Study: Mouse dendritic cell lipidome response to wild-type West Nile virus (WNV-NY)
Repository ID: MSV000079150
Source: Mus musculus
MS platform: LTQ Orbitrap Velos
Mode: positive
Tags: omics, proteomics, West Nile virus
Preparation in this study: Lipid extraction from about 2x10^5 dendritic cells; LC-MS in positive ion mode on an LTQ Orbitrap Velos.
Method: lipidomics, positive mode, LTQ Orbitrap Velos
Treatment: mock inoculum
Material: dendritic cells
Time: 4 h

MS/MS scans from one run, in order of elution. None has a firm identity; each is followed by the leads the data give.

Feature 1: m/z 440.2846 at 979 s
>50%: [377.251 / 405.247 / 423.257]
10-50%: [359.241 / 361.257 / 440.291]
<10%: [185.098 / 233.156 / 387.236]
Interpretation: Mass differences fit NH3 to 423.257, H2O + NH3 to 405.247. Candidate ion formulas, none certain: C27H38NO4+ (94% of fragment height). If C27H38NO4+: peaks explained: 423.257 C27H35O4+, 405.247 C27H33O3+, 377.251 C26H33O2+, 359.241 C26H31O+. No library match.

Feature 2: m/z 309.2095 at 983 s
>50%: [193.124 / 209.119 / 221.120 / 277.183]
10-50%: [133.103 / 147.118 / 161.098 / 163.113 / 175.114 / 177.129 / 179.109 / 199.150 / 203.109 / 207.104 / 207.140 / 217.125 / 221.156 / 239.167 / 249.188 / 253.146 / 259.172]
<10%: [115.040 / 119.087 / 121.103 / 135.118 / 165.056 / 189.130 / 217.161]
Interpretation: Mass differences fit CH4O to 277.183, C4H8 to 253.146, C2H4O2 to 249.188. Assigned ions: 277.183 C17H25O3+, 193.124 C12H17O2+. Ion C18H29O4+, likely [M+H]+ of C18H28O4; structure open. Confidence 0.71.

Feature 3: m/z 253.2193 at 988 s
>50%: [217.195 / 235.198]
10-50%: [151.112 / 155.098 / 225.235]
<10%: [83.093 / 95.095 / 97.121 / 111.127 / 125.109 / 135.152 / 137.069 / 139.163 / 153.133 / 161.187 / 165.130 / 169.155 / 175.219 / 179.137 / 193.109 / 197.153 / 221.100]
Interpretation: The ion is C16H29O2+. This scan alone may not settle the call. Much of the strong signal is not assigned to this ion.

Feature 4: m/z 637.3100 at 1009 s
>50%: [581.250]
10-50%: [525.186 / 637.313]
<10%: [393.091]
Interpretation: Mass differences fit C4H8 to 581.250. Candidate ion formulas, none certain: C29H49O15+ (100% of fragment height). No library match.

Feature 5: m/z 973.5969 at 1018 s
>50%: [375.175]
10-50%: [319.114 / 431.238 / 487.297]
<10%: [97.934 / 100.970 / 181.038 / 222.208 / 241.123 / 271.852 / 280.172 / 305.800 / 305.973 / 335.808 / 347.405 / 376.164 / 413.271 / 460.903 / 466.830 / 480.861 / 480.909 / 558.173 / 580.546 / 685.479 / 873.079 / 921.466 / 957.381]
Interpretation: Ion C58H87O8P2+, likely [2M+H]+ of C29H43O4P; structure open. Another ion of the same compound would help confirm this. Confidence 0.84.

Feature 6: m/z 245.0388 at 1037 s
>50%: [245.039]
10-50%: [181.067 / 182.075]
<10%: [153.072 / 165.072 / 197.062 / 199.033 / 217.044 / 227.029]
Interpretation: Fragments: 227.029 C14H8ClO+, 217.044 C13H10ClO+, 181.067 C13H9O+. Tentative composition C14H10ClO2+. Confidence 0.66.

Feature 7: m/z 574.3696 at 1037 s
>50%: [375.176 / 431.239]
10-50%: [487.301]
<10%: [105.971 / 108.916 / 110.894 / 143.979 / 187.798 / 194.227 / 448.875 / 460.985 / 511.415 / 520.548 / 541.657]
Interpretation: Candidate ion formulas, none certain: C33H53NO5P+ (54% of fragment height). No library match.

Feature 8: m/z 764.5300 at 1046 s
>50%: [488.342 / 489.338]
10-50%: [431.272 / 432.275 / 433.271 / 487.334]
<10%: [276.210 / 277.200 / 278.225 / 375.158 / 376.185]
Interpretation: Fragments: 489.338 C26H50O6P+, 432.275 C18H43NO8P+, 375.158 C17H28O7P+. Tentative composition C43H75NO8P+. Confidence 0.51.

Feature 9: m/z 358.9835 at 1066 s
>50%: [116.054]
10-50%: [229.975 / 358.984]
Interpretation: Probably not a sample metabolite as such: aluminium adduct ion, AlC15H8O7S+. Confidence 0.62.

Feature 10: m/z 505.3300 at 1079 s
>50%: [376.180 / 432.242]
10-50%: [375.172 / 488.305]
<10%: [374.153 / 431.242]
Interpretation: Mass differences fit NH3 to 488.305. Candidate ion formulas, none certain: C28H45N2O6+ (71% of fragment height). Top candidate: [M+NH4]+ of C28H41NO6. If C28H45N2O6+: peaks explained: 488.305 C28H42NO6+, 432.242 C24H34NO6+, 376.180 C20H26NO6+. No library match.

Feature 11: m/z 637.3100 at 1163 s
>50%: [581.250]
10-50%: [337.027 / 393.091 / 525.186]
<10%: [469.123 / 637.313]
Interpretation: Mass differences fit C4H8 to 581.250. Candidate ion formulas, none certain: C27H50NaO15+ (97% of fragment height). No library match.

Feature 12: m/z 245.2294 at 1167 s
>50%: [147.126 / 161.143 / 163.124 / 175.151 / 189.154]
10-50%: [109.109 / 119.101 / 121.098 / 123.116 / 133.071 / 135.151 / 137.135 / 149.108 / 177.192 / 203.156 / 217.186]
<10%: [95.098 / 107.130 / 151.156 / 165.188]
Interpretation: Tentative composition C18H29+. May be an in-source fragment. Much of the strong signal is not assigned to this ion.

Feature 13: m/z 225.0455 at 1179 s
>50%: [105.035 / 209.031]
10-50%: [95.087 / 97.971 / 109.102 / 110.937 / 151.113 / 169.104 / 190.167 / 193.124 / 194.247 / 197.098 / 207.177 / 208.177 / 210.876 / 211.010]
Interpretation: Formula: undetermined. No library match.

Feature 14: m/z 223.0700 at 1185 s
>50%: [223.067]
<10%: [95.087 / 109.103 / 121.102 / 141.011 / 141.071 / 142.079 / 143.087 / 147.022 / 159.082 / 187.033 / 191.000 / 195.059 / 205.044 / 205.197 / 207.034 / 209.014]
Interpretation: Formula: undetermined. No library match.

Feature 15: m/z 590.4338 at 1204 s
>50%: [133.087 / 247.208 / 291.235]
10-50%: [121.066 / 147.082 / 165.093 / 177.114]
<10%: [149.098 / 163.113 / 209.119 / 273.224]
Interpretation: Assigned ions: 291.235 C19H31O2+, 247.208 C17H27O+, 165.093 C10H13O2+, 121.066 C8H9O+. [M+NH4]+ of C31H56O9; a weak lead is CCCCCCCCCc1ccc(OCCOCCOCCOCCOCCOCCOCCOCCO)cc1 or something close to it. Confidence 0.52.
Chance of each structure for C31H56O9 [M+NH4]+: 39% CCCCCCCCCc1ccc(OCCOCCOCCOCCOCCOCCOCCOCCO)cc1 | 4% CCC(C)CCC(CC)c1ccc(OCCOCCOCCOCCOCCOCCOCCOCCO)cc1 | 4% CCCCCCC(C)(C)c1ccc(OCCOCCOCCOCCOCCOCCOCCOCCO)cc1 | 3% CCCCC(CCCC)c1ccc(OCCOCCOCCOCCOCCOCCOCCOCCO)cc1 | 50% not listed

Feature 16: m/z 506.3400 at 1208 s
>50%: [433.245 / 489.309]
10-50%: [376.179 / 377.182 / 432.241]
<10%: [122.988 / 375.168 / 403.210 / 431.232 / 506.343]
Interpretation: Candidate ion formulas, none certain: C25H48NO9+ (71% of fragment height). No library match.

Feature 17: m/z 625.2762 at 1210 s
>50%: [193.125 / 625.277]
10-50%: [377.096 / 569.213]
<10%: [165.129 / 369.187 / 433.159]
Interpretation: Mass differences fit C4H8 to 569.213. Candidate ion formulas, none certain: C27H45O16+ (94% of fragment height). Top candidate: [M+H]+ of C27H44O16. If C27H45O16+: assigned ions: 569.213 C23H37O16+, 433.159 C15H29O14+, 377.096 C11H21O14+, 193.125 C12H17O2+, 165.129 C11H17O+. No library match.

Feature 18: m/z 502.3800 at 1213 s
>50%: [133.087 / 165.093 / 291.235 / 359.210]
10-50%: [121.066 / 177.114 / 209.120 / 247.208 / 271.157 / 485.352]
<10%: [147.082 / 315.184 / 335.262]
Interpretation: Peaks explained: 359.210 C18H31O7+, 247.208 C17H27O+, 165.093 C10H13O2+, 121.066 C8H9O+. [M+NH4]+ of C27H48O7; a weak lead is CCCCCCCCCc1ccc(OCCOCCOCCOCCOCCOCCO)cc1 or something close to it. Confidence 0.52.
Chance of each structure for C27H48O7 [M+NH4]+: 37% CCCCCCCCCc1ccc(OCCOCCOCCOCCOCCOCCO)cc1 | 29% CCCCCCC(C)(C)c1ccc(OCCOCCOCCOCCOCCOCCO)cc1 | 4% CCC(C)CCC(CC)c1ccc(OCCOCCOCCOCCOCCOCCO)cc1 | 30% not listed

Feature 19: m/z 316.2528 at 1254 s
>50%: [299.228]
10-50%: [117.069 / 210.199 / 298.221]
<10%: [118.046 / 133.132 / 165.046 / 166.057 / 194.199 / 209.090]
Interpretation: Mass differences fit NH3 to 299.228. Formula: undetermined. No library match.
